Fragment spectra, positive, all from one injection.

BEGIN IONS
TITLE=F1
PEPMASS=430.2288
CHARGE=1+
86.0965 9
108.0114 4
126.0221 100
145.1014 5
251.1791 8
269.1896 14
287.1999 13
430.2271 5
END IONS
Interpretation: Small ions: 145.1014 C11H13+, 86.0965 C5H12N+. No confident formula. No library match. It comes off at 179 s.

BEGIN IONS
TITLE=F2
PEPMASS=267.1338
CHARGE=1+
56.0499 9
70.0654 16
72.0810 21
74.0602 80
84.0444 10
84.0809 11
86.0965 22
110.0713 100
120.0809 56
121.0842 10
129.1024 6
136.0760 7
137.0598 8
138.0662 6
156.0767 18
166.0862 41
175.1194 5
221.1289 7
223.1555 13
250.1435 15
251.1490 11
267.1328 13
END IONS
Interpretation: [M+H]+ of C13H18N2O4; probably H-Thr-Phe-OH, CC(O)C(N)C(=O)NC(Cc1ccccc1)C(=O)O or a near isomer. Likely class: Carboxylic acids and derivatives. It comes off at 92 s.
Chance of each structure for C13H18N2O4 [M+H]+: H-Thr-Phe-OH, CC(O)C(N)C(=O)NC(Cc1ccccc1)C(=O)O (0.84); none of these (0.16)

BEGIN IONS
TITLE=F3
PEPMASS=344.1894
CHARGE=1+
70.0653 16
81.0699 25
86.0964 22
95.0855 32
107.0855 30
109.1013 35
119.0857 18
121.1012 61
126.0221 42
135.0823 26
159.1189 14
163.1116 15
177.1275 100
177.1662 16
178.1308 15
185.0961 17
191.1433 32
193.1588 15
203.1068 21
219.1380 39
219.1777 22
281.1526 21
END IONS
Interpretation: C17H30NO4S+; most likely C17H29NO4S as [M+H]+. No structure assigned. It comes off at 192 s.

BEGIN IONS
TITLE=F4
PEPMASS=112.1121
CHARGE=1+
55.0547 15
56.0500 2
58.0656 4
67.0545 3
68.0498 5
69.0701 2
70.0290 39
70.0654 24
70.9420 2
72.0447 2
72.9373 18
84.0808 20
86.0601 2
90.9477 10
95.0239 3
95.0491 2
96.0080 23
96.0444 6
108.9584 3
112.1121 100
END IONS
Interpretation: Mass differences fit C2H4 to 84.0808, C3H6 to 70.0654. Composition C7H14N+; not identified further. This ion alone may not settle the call. It comes off at 129 s.

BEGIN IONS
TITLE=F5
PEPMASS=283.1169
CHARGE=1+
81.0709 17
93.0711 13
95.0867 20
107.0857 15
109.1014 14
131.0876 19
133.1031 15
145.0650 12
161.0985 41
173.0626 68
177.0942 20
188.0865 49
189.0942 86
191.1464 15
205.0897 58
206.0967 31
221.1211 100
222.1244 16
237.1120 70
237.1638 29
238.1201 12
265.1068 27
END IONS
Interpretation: Mass differences fit H2O to 265.1068, CH2O2 to 237.1120, C6H8O6 to 107.0857. Small ions: 107.0857 C8H11+, 95.0867 C7H11+, 81.0709 C6H9+. No confident formula. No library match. It comes off at 210 s.

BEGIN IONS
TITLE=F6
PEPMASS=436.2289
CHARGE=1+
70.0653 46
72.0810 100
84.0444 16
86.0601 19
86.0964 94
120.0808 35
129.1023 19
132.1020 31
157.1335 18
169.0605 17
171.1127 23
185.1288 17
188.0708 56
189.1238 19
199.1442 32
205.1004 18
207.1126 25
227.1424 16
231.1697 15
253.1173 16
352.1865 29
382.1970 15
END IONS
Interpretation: Mass differences fit 3 H2O to 382.1970. Tentative composition C18H34N3O9+. It comes off at 67 s.

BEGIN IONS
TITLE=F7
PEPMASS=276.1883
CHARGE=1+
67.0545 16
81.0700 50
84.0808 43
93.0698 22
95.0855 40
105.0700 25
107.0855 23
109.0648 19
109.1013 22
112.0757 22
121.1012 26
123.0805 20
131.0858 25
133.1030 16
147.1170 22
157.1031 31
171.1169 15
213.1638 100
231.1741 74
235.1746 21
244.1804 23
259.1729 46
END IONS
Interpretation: Small ions: 67.0545 C5H7+. No confident formula. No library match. It comes off at 187 s.

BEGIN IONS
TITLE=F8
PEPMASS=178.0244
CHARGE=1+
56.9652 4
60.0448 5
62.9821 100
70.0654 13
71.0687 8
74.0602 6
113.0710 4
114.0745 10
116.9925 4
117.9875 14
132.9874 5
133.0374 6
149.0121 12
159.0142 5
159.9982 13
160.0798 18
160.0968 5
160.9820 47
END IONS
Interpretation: No confident formula. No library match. It comes off at 22 s.

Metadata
Sample origin: Mus musculus
MS platform: Q-Exactive
Preparation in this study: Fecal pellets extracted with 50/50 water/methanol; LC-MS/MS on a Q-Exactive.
Treatment: room air control
Material: feces
Genotype: LDLR knockout
Setting: On counter
Dose: 8 weeks
Extract: 50/50 water/methanol
Cage: 3
Latitude and longitude as deposited: 32.84 N, 117.26 W
Time: collection 14
Medium: high-fat diet
Study: Mouse Fecal Metabolites
